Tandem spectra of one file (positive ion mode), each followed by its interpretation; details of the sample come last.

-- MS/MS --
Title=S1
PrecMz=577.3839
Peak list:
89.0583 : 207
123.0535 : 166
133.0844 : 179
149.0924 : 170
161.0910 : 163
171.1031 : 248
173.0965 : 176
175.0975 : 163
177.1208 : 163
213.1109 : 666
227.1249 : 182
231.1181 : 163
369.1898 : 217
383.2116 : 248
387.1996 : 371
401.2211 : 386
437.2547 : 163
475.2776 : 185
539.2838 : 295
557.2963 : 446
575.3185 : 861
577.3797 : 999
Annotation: Low-mass fragments fit 161.0910 C6H13N2O3+. Retention time: 4.7 min.

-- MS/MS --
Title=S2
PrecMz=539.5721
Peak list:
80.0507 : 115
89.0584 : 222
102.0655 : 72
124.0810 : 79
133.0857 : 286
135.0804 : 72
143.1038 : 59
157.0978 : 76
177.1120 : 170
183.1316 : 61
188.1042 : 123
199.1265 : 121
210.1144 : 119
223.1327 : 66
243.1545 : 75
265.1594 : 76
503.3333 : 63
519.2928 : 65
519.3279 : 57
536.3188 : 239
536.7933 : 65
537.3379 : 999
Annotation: Low-mass fragments fit 135.0804 C9H11O+, 133.0857 C6H13O3+, 102.0655 C3H8N3O+. Often a marker: 133.0857 (polyethylene glycol unit); isomers are possible. Retention time: 3.9 min.

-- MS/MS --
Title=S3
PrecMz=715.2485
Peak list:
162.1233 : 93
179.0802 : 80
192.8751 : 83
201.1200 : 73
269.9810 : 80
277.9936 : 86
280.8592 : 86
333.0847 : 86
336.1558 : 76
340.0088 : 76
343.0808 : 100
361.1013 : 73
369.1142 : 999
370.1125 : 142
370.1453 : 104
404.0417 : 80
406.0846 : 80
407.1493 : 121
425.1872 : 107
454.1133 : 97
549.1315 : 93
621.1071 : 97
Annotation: Low-mass fragments fit 162.1233 C6H16N3O2+. Retention time: 0.8 min.
